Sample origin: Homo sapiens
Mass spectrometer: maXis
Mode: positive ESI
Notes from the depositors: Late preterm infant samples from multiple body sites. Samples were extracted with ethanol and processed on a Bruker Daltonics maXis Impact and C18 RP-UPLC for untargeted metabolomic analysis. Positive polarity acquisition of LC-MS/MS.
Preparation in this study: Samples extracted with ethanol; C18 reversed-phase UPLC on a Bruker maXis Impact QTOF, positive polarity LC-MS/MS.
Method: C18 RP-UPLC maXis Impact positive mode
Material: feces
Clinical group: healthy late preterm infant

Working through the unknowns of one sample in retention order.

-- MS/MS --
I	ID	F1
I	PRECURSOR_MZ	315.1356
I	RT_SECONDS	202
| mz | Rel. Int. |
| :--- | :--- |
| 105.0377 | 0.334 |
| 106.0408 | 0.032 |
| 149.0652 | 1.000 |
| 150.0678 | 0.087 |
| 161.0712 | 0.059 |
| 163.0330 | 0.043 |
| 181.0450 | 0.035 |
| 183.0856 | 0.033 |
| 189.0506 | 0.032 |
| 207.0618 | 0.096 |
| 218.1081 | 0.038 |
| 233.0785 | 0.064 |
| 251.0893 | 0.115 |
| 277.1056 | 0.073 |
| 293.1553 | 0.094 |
Best ion formula, uncertain: C16H24ClO4+. Another ion of the same compound would help confirm this. Much of the strong signal is not assigned to this ion.

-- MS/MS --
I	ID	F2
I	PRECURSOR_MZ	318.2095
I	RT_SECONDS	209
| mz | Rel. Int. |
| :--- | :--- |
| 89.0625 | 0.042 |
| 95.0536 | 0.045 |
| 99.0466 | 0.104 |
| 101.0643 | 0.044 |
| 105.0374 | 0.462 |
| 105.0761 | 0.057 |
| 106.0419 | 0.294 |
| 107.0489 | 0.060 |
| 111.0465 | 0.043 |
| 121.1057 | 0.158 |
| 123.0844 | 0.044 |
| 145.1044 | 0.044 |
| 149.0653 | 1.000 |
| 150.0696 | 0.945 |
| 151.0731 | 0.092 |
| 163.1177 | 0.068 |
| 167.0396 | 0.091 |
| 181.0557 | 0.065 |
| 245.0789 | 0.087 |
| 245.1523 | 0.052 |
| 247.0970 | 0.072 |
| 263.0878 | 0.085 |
Composition C19H28NO3+; not identified further. A better scan would help confirm this. Much of the strong signal is not assigned to this ion.

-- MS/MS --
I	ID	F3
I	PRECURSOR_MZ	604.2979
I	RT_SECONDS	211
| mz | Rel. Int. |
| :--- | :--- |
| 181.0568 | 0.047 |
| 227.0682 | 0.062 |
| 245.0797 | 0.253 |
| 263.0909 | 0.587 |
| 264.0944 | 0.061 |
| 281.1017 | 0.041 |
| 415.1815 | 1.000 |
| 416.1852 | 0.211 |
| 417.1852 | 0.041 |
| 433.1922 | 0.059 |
Ranked ion formulas (unconfirmed): C28H46NO13+ (100% of fragment height).

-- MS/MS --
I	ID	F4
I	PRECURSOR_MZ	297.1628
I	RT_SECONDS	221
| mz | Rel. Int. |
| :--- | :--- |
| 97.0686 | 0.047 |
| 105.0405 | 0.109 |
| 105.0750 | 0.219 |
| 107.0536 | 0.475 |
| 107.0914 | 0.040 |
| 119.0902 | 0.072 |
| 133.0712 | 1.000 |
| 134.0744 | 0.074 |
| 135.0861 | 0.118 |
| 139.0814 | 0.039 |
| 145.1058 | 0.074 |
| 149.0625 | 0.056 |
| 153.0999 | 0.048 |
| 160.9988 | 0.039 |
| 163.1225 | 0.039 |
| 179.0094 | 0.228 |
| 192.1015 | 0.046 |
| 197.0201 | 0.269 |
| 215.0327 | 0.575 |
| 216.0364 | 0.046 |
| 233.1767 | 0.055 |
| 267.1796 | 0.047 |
Best ion formula, uncertain: C18H21N2O2+. A better scan would help confirm this. Much of the strong signal is not assigned to this ion.

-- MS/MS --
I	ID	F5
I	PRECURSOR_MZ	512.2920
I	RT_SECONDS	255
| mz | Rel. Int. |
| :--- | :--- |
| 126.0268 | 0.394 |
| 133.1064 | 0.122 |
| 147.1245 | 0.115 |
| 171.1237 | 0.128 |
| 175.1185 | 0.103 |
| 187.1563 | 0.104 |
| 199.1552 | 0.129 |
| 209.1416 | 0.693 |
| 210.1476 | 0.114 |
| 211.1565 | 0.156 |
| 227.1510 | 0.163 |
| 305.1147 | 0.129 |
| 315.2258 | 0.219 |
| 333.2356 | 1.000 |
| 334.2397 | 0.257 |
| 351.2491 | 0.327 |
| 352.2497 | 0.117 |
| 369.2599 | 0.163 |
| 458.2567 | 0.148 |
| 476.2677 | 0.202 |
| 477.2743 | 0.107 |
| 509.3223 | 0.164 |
Mass differences fit 2 H2O to 476.2677, 3 H2O to 458.2567. Small ions: 147.1245 C5H15N4O+.

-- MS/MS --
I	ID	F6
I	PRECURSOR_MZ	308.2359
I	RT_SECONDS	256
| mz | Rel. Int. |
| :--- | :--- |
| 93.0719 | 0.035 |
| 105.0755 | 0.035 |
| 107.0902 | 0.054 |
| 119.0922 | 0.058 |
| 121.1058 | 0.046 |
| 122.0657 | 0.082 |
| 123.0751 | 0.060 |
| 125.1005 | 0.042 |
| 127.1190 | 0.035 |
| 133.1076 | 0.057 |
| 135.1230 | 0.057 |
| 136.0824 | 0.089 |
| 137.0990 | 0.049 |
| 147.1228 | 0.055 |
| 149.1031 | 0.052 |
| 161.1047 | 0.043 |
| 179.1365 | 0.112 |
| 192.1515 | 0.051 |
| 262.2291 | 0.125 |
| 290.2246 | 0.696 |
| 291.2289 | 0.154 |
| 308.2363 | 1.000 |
Mass differences fit H2O to 290.2246, CH2O2 to 262.2291. Small ions: 93.0719 C7H9+. Ranked ion formulas (unconfirmed): C17H30N3O2+ (36% of fragment height).

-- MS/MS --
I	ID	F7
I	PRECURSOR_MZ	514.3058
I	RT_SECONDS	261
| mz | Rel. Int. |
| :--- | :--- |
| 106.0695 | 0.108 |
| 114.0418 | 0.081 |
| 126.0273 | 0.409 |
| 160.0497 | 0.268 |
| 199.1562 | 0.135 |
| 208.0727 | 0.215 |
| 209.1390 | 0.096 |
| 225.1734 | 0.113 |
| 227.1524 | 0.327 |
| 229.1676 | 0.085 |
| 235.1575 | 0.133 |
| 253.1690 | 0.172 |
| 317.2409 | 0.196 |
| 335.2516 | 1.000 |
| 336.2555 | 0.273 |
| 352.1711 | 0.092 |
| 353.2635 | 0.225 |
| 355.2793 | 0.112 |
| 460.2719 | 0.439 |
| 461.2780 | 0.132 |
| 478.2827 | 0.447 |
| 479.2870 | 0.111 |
Mass differences fit 2 H2O to 478.2827, 3 H2O to 460.2719.

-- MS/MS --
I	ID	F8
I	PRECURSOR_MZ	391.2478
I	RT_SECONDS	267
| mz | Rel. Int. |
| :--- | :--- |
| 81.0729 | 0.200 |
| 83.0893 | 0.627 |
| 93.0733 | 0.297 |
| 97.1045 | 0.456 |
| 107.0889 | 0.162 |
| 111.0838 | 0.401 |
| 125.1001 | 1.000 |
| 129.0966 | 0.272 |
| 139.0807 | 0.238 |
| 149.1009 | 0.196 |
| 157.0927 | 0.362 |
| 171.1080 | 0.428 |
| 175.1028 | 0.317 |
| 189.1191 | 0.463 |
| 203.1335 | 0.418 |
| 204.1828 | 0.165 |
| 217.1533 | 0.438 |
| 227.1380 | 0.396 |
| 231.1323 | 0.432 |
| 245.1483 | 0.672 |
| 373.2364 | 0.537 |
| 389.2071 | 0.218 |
Best ion formula, uncertain: C21H36NaO5+. Another ion of the same compound would help confirm this. Much of the strong signal is not assigned to this ion.

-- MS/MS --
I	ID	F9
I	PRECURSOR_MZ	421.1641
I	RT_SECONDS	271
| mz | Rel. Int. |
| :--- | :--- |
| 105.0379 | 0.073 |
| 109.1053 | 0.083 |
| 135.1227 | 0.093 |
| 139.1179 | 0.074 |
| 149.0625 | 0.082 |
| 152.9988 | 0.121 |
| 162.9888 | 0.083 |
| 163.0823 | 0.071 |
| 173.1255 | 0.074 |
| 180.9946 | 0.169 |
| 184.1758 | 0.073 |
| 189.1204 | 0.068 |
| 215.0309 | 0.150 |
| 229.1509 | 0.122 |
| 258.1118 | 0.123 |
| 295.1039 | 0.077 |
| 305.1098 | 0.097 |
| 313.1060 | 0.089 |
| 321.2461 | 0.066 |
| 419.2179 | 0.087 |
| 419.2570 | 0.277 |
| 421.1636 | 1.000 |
Best ion formula, uncertain: C23H26NaO6+. Another ion of the same compound would help confirm this.

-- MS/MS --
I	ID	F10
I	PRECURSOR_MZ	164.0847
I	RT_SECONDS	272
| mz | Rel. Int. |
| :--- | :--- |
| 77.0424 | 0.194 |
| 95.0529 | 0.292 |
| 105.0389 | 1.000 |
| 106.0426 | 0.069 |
Ranked ion formulas (unconfirmed): C5H14N3OS+ (74% of fragment height).

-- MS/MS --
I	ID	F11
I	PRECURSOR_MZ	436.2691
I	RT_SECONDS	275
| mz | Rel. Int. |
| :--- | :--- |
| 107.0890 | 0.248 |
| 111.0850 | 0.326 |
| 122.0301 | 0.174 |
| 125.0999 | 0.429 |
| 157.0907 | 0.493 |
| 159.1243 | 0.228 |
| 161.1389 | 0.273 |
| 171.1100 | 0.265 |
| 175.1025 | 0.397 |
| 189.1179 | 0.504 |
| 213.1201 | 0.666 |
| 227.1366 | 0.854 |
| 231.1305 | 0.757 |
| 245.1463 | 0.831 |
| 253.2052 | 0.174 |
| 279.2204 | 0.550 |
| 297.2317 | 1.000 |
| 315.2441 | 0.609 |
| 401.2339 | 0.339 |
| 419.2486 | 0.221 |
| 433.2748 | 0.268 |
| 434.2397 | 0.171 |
Best ion formula, uncertain: C24H38NO6+. The call may need more than this one scan.

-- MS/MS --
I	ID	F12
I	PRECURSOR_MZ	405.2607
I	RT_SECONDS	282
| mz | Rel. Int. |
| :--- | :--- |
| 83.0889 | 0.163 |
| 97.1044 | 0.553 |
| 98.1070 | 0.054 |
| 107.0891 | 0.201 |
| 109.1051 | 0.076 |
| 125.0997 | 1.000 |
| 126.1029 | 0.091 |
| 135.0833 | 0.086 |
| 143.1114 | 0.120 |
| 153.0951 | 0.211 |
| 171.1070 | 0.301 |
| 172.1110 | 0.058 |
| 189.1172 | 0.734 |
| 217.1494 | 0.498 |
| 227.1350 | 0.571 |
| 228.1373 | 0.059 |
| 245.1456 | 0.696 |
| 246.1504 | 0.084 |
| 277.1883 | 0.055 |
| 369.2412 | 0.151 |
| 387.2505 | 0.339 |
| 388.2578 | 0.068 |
Best ion formula, uncertain: C24H37O5+. A better scan would help confirm this. Much of the strong signal is not assigned to this ion.

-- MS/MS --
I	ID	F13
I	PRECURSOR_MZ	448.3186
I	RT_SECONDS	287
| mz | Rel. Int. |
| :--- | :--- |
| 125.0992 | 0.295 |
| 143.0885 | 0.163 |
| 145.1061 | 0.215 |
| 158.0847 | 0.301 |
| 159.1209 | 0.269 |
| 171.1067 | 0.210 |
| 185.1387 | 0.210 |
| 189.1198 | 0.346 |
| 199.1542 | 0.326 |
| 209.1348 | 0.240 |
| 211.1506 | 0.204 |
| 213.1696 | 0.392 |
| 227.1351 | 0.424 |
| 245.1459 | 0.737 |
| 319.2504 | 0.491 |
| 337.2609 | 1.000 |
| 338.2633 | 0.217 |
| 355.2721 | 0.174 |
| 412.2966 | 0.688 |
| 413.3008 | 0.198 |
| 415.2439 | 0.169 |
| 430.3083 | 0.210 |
Mass differences fit H2O to 430.3083, 2 H2O to 412.2966.

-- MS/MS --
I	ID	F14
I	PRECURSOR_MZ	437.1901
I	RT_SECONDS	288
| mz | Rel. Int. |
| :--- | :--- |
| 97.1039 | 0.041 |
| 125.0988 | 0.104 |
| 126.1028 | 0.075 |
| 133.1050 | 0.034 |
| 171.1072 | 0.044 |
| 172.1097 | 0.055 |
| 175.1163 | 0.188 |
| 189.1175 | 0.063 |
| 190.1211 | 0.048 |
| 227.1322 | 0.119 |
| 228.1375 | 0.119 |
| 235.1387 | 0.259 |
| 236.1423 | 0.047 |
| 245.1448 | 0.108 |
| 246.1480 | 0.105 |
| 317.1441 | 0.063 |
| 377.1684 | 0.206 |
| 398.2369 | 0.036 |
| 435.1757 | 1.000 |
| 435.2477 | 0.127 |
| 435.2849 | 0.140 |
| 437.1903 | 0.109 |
Mass differences fit C2H4O2 to 377.1684. Ranked ion formulas (unconfirmed): C25H29N2O3S+ (79% of fragment height).

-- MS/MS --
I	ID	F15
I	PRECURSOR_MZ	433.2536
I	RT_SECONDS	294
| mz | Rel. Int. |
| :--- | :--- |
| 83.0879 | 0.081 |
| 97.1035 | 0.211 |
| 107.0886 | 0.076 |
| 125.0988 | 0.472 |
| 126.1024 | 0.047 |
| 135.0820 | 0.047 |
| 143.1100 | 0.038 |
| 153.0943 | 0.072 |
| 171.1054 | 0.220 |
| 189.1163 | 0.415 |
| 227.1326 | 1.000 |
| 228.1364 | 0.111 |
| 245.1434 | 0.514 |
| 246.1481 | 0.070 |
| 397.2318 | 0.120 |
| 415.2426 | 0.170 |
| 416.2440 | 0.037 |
Mass differences fit H2O to 415.2426, 2 H2O to 397.2318.
